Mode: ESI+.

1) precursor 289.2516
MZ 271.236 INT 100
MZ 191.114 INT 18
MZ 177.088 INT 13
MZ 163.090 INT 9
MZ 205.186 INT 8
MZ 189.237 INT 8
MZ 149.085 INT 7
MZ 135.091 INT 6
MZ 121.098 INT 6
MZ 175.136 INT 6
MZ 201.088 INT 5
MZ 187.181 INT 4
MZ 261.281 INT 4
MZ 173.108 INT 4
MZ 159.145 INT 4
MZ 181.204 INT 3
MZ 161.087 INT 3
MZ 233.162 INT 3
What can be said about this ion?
The ion is C20H33O+. A better scan would help confirm this. Much of the strong signal is not assigned to this ion. Observed at 24.0 min.

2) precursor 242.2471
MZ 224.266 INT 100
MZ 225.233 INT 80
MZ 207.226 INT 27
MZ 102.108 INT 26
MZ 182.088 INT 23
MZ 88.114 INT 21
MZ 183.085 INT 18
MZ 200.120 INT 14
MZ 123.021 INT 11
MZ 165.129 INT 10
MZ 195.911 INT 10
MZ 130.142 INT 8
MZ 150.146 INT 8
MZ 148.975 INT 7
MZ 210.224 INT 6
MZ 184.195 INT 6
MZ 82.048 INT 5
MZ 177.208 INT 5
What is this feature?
Ion formula probably C15H32NO+. A better scan would help confirm this. Much of the strong signal is not assigned to this ion. Observed at 24.2 min.

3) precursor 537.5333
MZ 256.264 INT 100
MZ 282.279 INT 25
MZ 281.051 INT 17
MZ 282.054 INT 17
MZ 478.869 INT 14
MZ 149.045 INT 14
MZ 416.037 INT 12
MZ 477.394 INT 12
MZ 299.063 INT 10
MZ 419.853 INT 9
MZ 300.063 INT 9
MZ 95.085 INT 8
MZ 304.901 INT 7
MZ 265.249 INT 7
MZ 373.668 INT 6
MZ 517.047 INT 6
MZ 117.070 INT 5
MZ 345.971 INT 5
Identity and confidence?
Ion formula probably C34H69N2O2+. Observed at 24.2 min.
Peak assignments: m/z 95.085 C7H11+; m/z 117.070 C9H9+; m/z 256.264 C16H34NO+; m/z 282.279 C18H36NO+
Chance of each structure for C34H68N2O2 [M+H]+: 0.45 N-[1-(hexadecanoylamino)ethyl]hexadecanamide, CCCCCCCCCCCCCCCC(=O)NC(C)NC(=O)CCCCCCCCCCCCCCC; 0.55 not listed

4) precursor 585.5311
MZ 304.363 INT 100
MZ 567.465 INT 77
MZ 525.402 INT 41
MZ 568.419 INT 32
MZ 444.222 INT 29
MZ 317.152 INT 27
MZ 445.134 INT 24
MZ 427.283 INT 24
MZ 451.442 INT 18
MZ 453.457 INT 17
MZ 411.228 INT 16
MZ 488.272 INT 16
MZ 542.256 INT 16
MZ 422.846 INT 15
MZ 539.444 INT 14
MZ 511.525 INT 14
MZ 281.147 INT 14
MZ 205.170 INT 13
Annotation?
The ion is C36H70N2NaO2+. This ion alone may not settle the call. Much of the strong signal is not assigned to this ion. Observed at 24.3 min.

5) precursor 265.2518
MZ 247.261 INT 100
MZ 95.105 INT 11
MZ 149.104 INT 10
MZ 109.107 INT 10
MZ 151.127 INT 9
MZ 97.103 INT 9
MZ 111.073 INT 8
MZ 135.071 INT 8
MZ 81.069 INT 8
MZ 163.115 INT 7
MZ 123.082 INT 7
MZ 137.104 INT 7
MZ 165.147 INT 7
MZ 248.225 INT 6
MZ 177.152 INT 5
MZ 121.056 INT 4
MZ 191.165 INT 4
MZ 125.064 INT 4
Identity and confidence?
Ion formula probably C18H33O+. This ion alone may not settle the call. Much of the strong signal is not assigned to this ion. Observed at 24.3 min.

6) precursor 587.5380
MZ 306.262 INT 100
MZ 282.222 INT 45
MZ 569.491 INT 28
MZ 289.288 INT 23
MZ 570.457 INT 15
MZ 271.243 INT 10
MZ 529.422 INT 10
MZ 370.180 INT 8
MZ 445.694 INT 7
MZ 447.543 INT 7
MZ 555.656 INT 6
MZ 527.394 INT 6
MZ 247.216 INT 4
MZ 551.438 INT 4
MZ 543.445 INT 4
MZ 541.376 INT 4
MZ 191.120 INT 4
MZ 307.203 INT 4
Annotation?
Ion formula probably C39H71O3+. This ion alone may not settle the call. Observed at 24.4 min.

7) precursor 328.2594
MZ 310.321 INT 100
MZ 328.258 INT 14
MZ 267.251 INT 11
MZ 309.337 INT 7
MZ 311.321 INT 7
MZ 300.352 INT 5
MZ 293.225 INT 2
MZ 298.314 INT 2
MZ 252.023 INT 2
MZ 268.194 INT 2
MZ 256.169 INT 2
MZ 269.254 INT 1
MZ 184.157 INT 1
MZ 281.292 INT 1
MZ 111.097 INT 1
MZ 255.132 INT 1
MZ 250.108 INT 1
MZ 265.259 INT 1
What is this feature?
Ion formula probably C20H35NNaO+. This ion alone may not settle the call. Much of the strong signal is not assigned to this ion. Observed at 24.4 min.

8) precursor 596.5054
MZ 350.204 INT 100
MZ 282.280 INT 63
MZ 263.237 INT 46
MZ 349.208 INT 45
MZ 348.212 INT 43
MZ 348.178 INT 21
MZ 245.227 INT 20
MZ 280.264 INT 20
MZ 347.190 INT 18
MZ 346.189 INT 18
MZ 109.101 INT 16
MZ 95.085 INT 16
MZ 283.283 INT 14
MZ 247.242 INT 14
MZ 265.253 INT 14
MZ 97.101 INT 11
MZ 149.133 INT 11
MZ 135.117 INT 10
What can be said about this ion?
Fragments with one fitting formula: 149.133 C11H17+, 135.117 C10H15+, 109.101 C8H13+, 97.101 C7H13+, 95.085 C7H11+. Observed at 24.5 min.

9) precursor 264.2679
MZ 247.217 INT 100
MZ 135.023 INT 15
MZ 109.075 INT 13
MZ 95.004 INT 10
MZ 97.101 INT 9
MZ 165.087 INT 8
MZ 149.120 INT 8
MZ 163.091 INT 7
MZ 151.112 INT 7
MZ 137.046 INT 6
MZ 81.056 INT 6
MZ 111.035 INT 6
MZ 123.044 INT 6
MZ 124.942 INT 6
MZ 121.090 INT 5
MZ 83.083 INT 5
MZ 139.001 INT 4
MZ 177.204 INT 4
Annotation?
Ion formula probably C18H34N+. A better scan would help confirm this. Much of the strong signal is not assigned to this ion. Observed at 24.5 min.

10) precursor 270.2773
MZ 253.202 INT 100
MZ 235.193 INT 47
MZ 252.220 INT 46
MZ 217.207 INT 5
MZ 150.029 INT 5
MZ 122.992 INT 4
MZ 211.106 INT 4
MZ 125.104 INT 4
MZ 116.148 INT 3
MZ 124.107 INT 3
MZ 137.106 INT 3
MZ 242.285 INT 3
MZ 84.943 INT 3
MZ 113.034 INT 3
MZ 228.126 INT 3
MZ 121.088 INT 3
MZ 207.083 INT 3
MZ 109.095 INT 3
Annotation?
Ion formula probably C17H36NO+. A better scan would help confirm this. Much of the strong signal is not assigned to this ion. Observed at 24.6 min.

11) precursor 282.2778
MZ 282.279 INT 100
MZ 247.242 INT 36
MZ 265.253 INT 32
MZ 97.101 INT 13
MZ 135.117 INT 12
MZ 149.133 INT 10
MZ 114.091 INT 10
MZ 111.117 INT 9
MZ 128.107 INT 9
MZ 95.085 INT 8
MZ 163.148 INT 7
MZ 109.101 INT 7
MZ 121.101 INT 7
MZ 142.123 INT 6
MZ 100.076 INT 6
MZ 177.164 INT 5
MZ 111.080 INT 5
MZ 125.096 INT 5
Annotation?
Tentatively the lipid FA 18:1 amide (C18H35NO, [M+H]+). Observed at 24.6 min.
Peak assignments: m/z 95.085 C7H11+ (C11H25NO lost); m/z 97.101 C7H13+ (C11H23NO lost); m/z 100.076 C5H10NO+ (C13H26 lost); m/z 109.101 C8H13+ (C10H23NO lost); m/z 111.080 C7H11O+ (C11H25N lost); m/z 111.117 C8H15+ (C10H21NO lost); m/z 114.091 C6H12NO+ (C12H24 lost); m/z 121.101 C9H13+ (C9H23NO lost); m/z 125.096 C8H13O+ (C10H23N lost); m/z 128.107 C7H14NO+ (C11H22 lost); m/z 135.117 C10H15+ (C8H21NO lost); m/z 142.123 C8H16NO+ (C10H20 lost); m/z 149.133 C11H17+ (C7H19NO lost); m/z 247.242 C18H31+ (H2O + NH3 lost); m/z 265.253 C18H33O+ (NH3 lost); m/z 282.279 precursor

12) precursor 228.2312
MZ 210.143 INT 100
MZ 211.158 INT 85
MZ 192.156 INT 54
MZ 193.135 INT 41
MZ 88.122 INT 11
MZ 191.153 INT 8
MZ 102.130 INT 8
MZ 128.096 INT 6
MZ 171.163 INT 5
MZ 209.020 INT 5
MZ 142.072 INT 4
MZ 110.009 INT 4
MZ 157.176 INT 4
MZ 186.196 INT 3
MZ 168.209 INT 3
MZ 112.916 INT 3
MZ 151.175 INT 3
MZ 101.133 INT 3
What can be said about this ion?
Ion formula probably C14H30NO+. A better scan would help confirm this. Much of the strong signal is not assigned to this ion. Observed at 24.7 min.

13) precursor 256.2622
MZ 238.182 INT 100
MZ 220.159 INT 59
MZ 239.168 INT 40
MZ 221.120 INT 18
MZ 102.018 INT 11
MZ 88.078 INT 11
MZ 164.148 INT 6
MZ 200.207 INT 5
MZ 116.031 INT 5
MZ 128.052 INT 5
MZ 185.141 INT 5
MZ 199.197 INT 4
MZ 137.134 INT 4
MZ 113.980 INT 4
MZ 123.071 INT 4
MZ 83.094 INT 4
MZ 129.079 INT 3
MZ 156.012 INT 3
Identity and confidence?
Ion formula probably C16H34NO+. Much of the strong signal is not assigned to this ion. Observed at 25.0 min.

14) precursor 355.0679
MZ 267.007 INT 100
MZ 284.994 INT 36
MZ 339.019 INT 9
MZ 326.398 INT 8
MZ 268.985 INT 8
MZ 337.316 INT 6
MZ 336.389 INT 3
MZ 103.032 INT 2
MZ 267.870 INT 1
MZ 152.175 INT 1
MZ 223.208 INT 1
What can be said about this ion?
Likely siloxane background ion. A better scan would help confirm this. Observed at 25.0 min.

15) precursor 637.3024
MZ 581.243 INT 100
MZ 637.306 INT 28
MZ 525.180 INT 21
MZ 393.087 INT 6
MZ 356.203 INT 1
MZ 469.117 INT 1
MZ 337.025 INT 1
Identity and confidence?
Mass differences fit C4H8 to 581.243. Tentative formulas, best first: C27H50NaO15+ (100% of fragment height). The first would be C27H50O15 as [M+Na]+. Under C27H50NaO15+: main product ions: 581.243 C23H42NaO15+, 525.180 C19H34NaO15+, 393.087 C11H21O15+. Observed at 25.0 min.

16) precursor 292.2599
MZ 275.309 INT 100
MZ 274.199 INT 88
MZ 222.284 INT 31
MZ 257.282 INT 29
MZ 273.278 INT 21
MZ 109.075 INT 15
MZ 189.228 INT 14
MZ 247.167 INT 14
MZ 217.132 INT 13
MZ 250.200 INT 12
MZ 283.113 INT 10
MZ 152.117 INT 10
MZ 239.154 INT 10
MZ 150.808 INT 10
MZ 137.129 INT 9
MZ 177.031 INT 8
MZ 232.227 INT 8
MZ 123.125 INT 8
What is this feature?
Ion formula probably C17H35NNaO+. This ion alone may not settle the call. Much of the strong signal is not assigned to this ion. Observed at 25.1 min.

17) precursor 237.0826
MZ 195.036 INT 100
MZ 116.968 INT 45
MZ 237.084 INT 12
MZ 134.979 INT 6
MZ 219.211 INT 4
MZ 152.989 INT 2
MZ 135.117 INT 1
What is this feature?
Likely calcium adduct ion: CaC8H21O3S+. Observed at 25.2 min.

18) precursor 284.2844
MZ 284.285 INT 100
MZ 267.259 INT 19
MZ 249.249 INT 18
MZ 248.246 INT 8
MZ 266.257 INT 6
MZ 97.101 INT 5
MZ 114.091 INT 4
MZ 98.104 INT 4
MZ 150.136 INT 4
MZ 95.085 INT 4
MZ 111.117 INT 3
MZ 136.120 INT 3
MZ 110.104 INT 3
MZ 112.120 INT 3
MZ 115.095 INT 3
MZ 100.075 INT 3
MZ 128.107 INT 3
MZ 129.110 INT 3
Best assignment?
Mass differences fit NH3 to 267.259, H2O + NH3 to 249.249. Observed at 25.3 min.

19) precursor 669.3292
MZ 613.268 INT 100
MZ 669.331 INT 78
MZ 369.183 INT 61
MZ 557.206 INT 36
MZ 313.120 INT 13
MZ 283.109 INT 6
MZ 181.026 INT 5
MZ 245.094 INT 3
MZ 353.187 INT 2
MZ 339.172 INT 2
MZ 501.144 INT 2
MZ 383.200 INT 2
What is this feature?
Mass differences fit C4H8 to 613.268. Tentative formulas, best first: C41H46N2NaO5+ (100% of fragment height). Observed at 25.3 min.

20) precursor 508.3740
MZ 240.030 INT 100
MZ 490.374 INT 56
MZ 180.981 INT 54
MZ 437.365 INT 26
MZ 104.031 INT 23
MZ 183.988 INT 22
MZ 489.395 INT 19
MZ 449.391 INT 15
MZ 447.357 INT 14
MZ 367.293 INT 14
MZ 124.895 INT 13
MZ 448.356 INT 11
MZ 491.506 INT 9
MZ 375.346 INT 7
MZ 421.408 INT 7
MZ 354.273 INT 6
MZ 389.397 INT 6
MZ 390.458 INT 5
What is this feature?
Ion formula probably C26H55NO6P+. Observed at 25.3 min.

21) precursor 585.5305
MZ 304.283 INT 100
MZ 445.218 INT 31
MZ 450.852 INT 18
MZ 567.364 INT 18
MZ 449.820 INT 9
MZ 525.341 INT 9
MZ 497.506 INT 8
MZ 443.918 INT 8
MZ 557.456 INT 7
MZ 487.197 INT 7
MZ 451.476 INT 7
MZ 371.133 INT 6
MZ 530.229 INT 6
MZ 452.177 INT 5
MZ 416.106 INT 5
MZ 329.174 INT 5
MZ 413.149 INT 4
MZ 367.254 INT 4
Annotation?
The ion is C36H70N2NaO2+. This ion alone may not settle the call. Observed at 25.3 min.

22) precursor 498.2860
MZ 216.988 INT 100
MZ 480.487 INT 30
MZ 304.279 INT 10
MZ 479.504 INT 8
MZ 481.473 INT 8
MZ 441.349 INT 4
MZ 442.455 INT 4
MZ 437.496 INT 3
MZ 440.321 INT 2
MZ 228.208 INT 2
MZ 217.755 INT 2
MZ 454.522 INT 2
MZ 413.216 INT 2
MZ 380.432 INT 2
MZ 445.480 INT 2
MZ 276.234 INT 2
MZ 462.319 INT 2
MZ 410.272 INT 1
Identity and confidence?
Ion formula probably C26H44NO6S+. A better scan would help confirm this. Much of the strong signal is not assigned to this ion. Observed at 25.4 min.

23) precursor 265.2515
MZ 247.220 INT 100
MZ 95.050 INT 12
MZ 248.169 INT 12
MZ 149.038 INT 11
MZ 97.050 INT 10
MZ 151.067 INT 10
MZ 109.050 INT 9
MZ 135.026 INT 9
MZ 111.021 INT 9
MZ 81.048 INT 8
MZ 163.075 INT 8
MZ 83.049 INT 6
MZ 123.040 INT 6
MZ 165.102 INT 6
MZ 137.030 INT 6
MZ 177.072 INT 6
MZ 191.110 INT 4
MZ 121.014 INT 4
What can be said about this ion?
The ion is C18H33O+. A better scan would help confirm this. Much of the strong signal is not assigned to this ion. Observed at 25.4 min.

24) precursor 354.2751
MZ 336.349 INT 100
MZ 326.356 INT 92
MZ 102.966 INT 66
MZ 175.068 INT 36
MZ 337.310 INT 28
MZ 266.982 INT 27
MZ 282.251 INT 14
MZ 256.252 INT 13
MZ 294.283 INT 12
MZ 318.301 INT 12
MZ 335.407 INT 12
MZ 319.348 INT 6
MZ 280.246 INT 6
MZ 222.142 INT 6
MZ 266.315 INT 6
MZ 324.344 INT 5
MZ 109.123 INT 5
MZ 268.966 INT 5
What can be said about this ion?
The ion is C22H37NNaO+. This ion alone may not settle the call. Much of the strong signal is not assigned to this ion. Observed at 25.6 min.

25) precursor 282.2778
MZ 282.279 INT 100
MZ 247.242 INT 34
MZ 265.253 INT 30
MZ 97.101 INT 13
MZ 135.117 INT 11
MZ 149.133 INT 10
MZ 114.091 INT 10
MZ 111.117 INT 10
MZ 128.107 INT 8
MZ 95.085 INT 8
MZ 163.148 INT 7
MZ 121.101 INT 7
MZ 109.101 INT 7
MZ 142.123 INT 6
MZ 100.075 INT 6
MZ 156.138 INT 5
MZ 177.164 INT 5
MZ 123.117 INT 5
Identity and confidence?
Tentatively the lipid FA 18:1 amide (C18H35NO, [M+H]+). Observed at 25.6 min.
Peak assignments: m/z 95.085 C7H11+ (C11H25NO lost); m/z 97.101 C7H13+ (C11H23NO lost); m/z 100.075 C5H10NO+ (C13H26 lost); m/z 109.101 C8H13+ (C10H23NO lost); m/z 111.117 C8H15+ (C10H21NO lost); m/z 114.091 C6H12NO+ (C12H24 lost); m/z 121.101 C9H13+ (C9H23NO lost); m/z 123.117 C9H15+ (C9H21NO lost); m/z 128.107 C7H14NO+ (C11H22 lost); m/z 135.117 C10H15+ (C8H21NO lost); m/z 142.123 C8H16NO+ (C10H20 lost); m/z 149.133 C11H17+ (C7H19NO lost); m/z 156.138 C9H18NO+ (C9H18 lost); m/z 247.242 C18H31+ (H2O + NH3 lost); m/z 265.253 C18H33O+ (NH3 lost); m/z 282.279 precursor

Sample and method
Sample origin: Homo sapiens
MS platform: LTQ Orbitrap Velos
Study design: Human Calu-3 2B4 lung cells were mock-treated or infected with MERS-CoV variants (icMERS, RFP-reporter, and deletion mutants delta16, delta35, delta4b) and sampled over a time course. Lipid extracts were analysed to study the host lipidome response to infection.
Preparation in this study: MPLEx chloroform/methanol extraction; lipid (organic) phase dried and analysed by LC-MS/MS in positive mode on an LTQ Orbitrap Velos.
Material: Calu-3 2B4 cells
Time: 18 hours
Treatment: MERS-CoV delta4b mutant infection
Method: lipidomics, positive mode
Data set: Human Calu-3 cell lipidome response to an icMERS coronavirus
